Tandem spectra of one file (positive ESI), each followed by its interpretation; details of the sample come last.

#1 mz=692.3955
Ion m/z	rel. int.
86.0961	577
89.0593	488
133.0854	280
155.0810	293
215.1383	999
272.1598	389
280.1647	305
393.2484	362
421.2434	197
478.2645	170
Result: Ion C33H54N7O9+, likely [M+H]+ of C33H53N7O9; structure open. Confidence 0.82. RT 8.3 min.
Assigned peaks: m/z 86.0961 C5H12N+ | m/z 155.0810 C7H11N2O2+ | m/z 215.1383 C10H19N2O3+ | m/z 272.1598 C12H22N3O4+ | m/z 280.1647 C14H22N3O3+ | m/z 393.2484 C20H33N4O4+ | m/z 421.2434 C21H33N4O5+ | m/z 478.2645 C23H36N5O6+

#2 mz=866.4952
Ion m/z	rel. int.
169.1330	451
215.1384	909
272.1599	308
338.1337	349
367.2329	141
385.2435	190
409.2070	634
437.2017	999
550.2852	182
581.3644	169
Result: Fragments with one fitting formula: 169.1330 C9H17N2O+. RT 8.3 min.

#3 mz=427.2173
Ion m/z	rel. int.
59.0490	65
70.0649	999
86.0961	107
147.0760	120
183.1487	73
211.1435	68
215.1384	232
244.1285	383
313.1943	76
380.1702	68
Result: Ion C19H31N4O7+, likely [M+H]+ of C19H30N4O7; structure open. Confidence 0.72. RT 8.3 min.
Assigned peaks: m/z 59.0490 C3H7O+ | m/z 70.0649 C4H8N+ | m/z 86.0961 C5H12N+ | m/z 147.0760 C5H11N2O3+ | m/z 183.1487 C10H19N2O+ | m/z 211.1435 C11H19N2O2+ | m/z 215.1384 C10H19N2O3+ | m/z 244.1285 C10H18N3O4+ (loss of C9H13NO3)

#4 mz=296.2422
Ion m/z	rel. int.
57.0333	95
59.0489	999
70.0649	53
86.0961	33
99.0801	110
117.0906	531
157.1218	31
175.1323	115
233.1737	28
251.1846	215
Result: Best ion formula, uncertain: C14H34NO5+. Confidence 0.71. RT 8.3 min.
Assigned peaks: m/z 57.0333 C3H5O+ | m/z 59.0489 C3H7O+ | m/z 99.0801 C6H11O+ (loss of C8H23NO4) | m/z 117.0906 C6H13O2+ (loss of C8H21NO3) | m/z 251.1846 C12H27O5+ (loss of C2H7N)
Structure candidates for C14H30O5 [M+NH4]+, most likely first: 27% CCOCC(C)OCC(C)OCC(C)OCC(C)O | 8% 2-[2-[2-(2-ethoxypropoxy)propoxy]propoxy]propan-1-ol, CCOC(C)COC(C)COC(C)COC(C)CO | 3% CCOCCCOCCCOCCCOCCCO (in silico) | 62% something else

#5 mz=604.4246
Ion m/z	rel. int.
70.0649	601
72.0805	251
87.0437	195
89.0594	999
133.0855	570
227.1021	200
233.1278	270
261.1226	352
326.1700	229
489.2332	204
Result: Best ion formula, uncertain: C28H62NO12+. The call may need more than this one scan. Confidence 0.68. RT 8.3 min.
Assigned peaks: m/z 87.0437 C4H7O2+ | m/z 89.0594 C4H9O2+ | m/z 133.0855 C6H13O3+

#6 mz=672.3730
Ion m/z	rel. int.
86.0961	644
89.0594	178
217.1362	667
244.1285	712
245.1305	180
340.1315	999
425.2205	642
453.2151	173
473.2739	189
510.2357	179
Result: Fragments with one fitting formula: 89.0594 C4H9O2+, 86.0961 C5H12N+. RT 8.3 min.

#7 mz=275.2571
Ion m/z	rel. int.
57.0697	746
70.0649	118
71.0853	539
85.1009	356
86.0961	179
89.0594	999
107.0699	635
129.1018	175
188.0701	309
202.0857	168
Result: Fragments with one fitting formula: 107.0699 C4H11O3+, 89.0594 C4H9O2+, 85.1009 C6H13+, 71.0853 C5H11+, 70.0649 C4H8N+, 57.0697 C4H9+. RT 8.4 min.

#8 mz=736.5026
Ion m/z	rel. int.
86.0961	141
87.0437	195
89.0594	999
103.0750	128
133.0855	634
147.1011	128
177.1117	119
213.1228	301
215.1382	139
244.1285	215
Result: Fragments with one fitting formula: 147.1011 C7H15O3+, 133.0855 C6H13O3+, 103.0750 C5H11O2+, 89.0594 C4H9O2+, 87.0437 C4H7O2+, 86.0961 C5H12N+. RT 8.4 min.

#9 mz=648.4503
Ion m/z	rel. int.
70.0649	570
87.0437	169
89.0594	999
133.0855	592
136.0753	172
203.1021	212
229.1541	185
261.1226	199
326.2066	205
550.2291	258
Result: Fragments with one fitting formula: 136.0753 C8H10NO+, 133.0855 C6H13O3+, 89.0594 C4H9O2+, 87.0437 C4H7O2+, 70.0649 C4H8N+. RT 8.4 min.

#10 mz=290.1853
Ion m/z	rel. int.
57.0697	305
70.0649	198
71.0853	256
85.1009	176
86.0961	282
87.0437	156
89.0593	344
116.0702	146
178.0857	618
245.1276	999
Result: Best ion formula, uncertain: C16H24N3O2+. Confidence 0.52. RT 8.4 min.
Assigned peaks: m/z 57.0697 C4H9+ | m/z 70.0649 C4H8N+ | m/z 71.0853 C5H11+ | m/z 85.1009 C6H13+ | m/z 86.0961 C5H12N+ | m/z 87.0437 C4H7O2+ | m/z 116.0702 C5H10NO2+ (loss of C11H14N2) | m/z 178.0857 C10H12NO2+ (loss of C6H12N2) | m/z 245.1276 C14H17N2O2+ (loss of C2H7N)

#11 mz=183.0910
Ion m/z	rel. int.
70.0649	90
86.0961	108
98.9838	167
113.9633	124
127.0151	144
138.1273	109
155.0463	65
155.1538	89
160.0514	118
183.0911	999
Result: Fragments with one fitting formula: 86.0961 C5H12N+. RT 8.4 min.

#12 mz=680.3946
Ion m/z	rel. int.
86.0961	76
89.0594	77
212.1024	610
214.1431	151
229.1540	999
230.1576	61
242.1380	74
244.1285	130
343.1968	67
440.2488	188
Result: Best ion formula, uncertain: C32H54N7O9+. Confidence 0.87. RT 8.4 min.
Assigned peaks: m/z 86.0961 C5H12N+ | m/z 212.1024 C9H14N3O3+ | m/z 214.1431 C11H20NO3+ | m/z 229.1540 C11H21N2O3+ | m/z 242.1380 C12H20NO4+ | m/z 244.1285 C10H18N3O4+ | m/z 343.1968 C15H27N4O5+ | m/z 440.2488 C20H34N5O6+

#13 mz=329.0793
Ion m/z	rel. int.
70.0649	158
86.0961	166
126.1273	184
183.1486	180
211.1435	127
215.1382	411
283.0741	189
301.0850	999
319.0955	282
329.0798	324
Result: Losses from the precursor: CO to 301.0850, CH2O2 to 283.0741. Fragments with one fitting formula: 126.1273 C8H16N+, 86.0961 C5H12N+, 70.0649 C4H8N+. RT 8.5 min.

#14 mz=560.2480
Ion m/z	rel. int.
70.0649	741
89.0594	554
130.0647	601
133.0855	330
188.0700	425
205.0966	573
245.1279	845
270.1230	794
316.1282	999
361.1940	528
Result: Best ion formula, uncertain: C30H34N5O6+. Confidence 0.65. RT 8.5 min.
Assigned peaks: m/z 70.0649 C4H8N+ | m/z 130.0647 C9H8N+ | m/z 188.0700 C11H10NO2+ | m/z 205.0966 C11H13N2O2+ | m/z 245.1279 C14H17N2O2+ | m/z 270.1230 C15H16N3O2+ | m/z 316.1282 C16H18N3O4+

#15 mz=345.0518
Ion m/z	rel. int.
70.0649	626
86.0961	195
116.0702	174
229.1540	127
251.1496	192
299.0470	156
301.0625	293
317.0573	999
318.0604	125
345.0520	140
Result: Ranked ion formulas (unconfirmed): C16H13N2O5S+, score 0.15. Losses from the precursor: CO to 317.0573, CO2 to 301.0625, CH2O2 to 299.0470. Fragments with one fitting formula: 116.0702 C5H10NO2+, 86.0961 C5H12N+, 70.0649 C4H8N+. RT 8.5 min.

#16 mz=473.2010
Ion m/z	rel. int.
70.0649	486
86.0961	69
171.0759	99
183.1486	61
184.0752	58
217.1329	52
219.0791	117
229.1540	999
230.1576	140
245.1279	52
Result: Ranked ion formulas (unconfirmed): C23H29N4O7+, score 0.30. Fragments with one fitting formula: 171.0759 C7H11N2O3+, 86.0961 C5H12N+, 70.0649 C4H8N+. RT 8.5 min.

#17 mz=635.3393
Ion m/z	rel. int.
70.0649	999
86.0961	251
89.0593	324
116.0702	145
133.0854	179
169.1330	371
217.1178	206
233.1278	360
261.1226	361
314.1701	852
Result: Fragments with one fitting formula: 169.1330 C9H17N2O+, 133.0854 C6H13O3+, 116.0702 C5H10NO2+, 89.0593 C4H9O2+, 86.0961 C5H12N+, 70.0649 C4H8N+. RT 8.5 min.

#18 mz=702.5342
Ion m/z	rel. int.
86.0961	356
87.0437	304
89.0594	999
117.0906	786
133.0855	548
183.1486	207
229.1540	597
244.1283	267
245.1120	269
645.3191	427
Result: Best ion formula, uncertain: C35H76NO12+. Confidence 0.57. RT 8.5 min.
Assigned peaks: m/z 87.0437 C4H7O2+ | m/z 89.0594 C4H9O2+ | m/z 117.0906 C6H13O2+ | m/z 133.0855 C6H13O3+

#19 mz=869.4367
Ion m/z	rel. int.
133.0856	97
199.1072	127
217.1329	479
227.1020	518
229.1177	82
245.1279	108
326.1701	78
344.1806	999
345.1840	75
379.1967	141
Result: Best ion formula, uncertain: C42H61N8O12+. Confidence 0.69. RT 8.5 min.
Assigned peaks: m/z 199.1072 C9H15N2O3+ | m/z 217.1329 C13H17N2O+ | m/z 227.1020 C10H15N2O4+ | m/z 229.1177 C10H17N2O4+ | m/z 245.1279 C14H17N2O2+ | m/z 326.1701 C15H24N3O5+ | m/z 344.1806 C15H26N3O6+

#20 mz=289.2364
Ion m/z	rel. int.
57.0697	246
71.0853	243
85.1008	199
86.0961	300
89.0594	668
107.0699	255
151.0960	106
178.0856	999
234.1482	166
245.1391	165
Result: Fragments with one fitting formula: 151.0960 C6H15O4+, 107.0699 C4H11O3+, 89.0594 C4H9O2+, 86.0961 C5H12N+, 85.1008 C6H13+, 71.0853 C5H11+, 57.0697 C4H9+. RT 8.5 min.

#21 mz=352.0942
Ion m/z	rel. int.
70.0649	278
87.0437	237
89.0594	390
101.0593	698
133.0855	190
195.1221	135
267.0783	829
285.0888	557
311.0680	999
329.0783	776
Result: Fragments with one fitting formula: 133.0855 C6H13O3+, 101.0593 C5H9O2+, 89.0594 C4H9O2+, 87.0437 C4H7O2+, 70.0649 C4H8N+. RT 8.5 min.

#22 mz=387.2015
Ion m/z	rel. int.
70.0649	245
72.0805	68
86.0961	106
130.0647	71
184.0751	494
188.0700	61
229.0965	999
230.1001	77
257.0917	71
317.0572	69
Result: Ranked ion formulas (unconfirmed): C20H27N4O4+, score 0.86. The first would be C20H26N4O4 as [M+H]+. Under C20H27N4O4+: fragment formulas: 257.0917 C14H13N2O3+, 229.0965 C13H13N2O2+, 188.0700 C11H10NO2+, 184.0751 C12H10NO+, 130.0647 C9H8N+, 86.0961 C5H12N+, 72.0805 C4H10N+, 70.0649 C4H8N+. RT 8.5 min.

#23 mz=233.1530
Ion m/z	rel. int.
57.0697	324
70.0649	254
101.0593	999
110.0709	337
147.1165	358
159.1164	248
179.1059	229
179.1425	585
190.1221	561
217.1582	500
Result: Fragments with one fitting formula: 159.1164 C12H15+, 147.1165 C11H15+, 101.0593 C5H9O2+, 70.0649 C4H8N+, 57.0697 C4H9+. RT 8.6 min.

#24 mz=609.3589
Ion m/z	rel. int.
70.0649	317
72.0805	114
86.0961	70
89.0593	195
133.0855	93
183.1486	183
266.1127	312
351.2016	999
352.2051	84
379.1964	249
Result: Best ion formula, uncertain: C29H49N6O8+. Confidence 0.82. RT 8.6 min.
Assigned peaks: m/z 70.0649 C4H8N+ | m/z 72.0805 C4H10N+ | m/z 86.0961 C5H12N+ | m/z 183.1486 C10H19N2O+ | m/z 266.1127 C12H16N3O4+ | m/z 351.2016 C17H27N4O4+ | m/z 379.1964 C18H27N4O5+

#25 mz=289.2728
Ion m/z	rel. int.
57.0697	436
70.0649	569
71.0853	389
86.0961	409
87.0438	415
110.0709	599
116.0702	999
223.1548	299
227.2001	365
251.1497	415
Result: Fragments with one fitting formula: 87.0438 C4H7O2+, 86.0961 C5H12N+, 71.0853 C5H11+, 70.0649 C4H8N+, 57.0697 C4H9+. RT 8.6 min.

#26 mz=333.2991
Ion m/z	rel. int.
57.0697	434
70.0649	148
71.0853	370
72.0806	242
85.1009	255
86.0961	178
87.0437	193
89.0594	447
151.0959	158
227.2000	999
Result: Fragments with one fitting formula: 151.0959 C6H15O4+, 89.0594 C4H9O2+, 87.0437 C4H7O2+, 86.0961 C5H12N+, 85.1009 C6H13+, 72.0806 C4H10N+, 71.0853 C5H11+, 70.0649 C4H8N+, 57.0697 C4H9+. RT 8.6 min.

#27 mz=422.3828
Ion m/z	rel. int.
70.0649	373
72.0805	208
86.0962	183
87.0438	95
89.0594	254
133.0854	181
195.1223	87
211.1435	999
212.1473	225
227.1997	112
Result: Fragments with one fitting formula: 133.0854 C6H13O3+, 89.0594 C4H9O2+, 87.0438 C4H7O2+, 86.0962 C5H12N+, 72.0805 C4H10N+, 70.0649 C4H8N+. RT 8.6 min.

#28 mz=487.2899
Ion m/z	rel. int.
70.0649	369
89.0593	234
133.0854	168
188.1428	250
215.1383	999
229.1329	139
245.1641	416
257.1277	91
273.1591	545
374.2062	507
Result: Ion C26H39N4O5+, likely [M+H]+ of C26H38N4O5; structure open. Confidence 0.89. RT 8.6 min.
Assigned peaks: m/z 70.0649 C4H8N+ | m/z 188.1428 C13H18N+ | m/z 215.1383 C10H19N2O3+ | m/z 229.1329 C14H17N2O+ | m/z 245.1641 C15H21N2O+ | m/z 257.1277 C15H17N2O2+ | m/z 273.1591 C16H21N2O2+ | m/z 374.2062 C20H28N3O4+ (loss of C6H11NO)

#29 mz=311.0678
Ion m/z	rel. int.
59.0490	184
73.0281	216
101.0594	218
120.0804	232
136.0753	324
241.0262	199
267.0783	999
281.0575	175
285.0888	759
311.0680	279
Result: Losses from the precursor: CH2O to 281.0575, CO2 to 267.0783. Fragments with one fitting formula: 136.0753 C8H10NO+, 120.0804 C8H10N+, 101.0594 C5H9O2+, 73.0281 C3H5O2+, 59.0490 C3H7O+. RT 8.6 min.

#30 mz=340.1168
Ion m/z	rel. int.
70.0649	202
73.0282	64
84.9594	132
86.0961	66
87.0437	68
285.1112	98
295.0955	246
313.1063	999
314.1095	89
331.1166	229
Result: Ranked ion formulas (unconfirmed): C19H18NO5+, score 0.59. The first would be C19H17NO5 as [M+H]+. Under C19H18NO5+: peaks explained: 313.1063 C18H17O5+, 295.0955 C18H15O4+, 285.1112 C17H17O4+, 87.0437 C4H7O2+, 73.0282 C3H5O2+, 70.0649 C4H8N+. Losses from the precursor: HCN to 313.1063, CH3NO to 295.0955. RT 8.6 min.

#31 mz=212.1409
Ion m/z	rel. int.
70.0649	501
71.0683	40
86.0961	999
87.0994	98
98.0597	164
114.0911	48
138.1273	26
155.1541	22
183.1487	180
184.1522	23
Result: Fragments with one fitting formula: 98.0597 C5H8NO+, 86.0961 C5H12N+, 70.0649 C4H8N+. RT 8.6 min.

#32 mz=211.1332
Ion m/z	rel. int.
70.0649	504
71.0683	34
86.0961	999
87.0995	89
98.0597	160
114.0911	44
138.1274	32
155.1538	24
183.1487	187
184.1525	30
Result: Fragments with one fitting formula: 86.0961 C5H12N+. RT 8.7 min.

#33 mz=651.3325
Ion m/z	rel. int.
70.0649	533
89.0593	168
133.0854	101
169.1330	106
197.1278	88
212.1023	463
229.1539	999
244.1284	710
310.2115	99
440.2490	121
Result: Ranked ion formulas (unconfirmed): C30H47N6O10+, score 0.09. Fragments with one fitting formula: 169.1330 C9H17N2O+, 133.0854 C6H13O3+, 89.0593 C4H9O2+, 70.0649 C4H8N+. RT 8.7 min.

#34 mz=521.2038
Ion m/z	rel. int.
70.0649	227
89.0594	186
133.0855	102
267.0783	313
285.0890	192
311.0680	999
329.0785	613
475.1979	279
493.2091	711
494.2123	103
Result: Losses from the precursor: CO to 493.2091, CH2O2 to 475.1979. Fragments with one fitting formula: 133.0855 C6H13O3+, 89.0594 C4H9O2+, 70.0649 C4H8N+. RT 8.7 min.

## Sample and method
Sample origin: Archangium primigenium
Acquired on: Orbitrap Fusion
Run details: method: Orbitrap Fusion
Title: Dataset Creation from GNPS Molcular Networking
Keywords: Archangium
Accession: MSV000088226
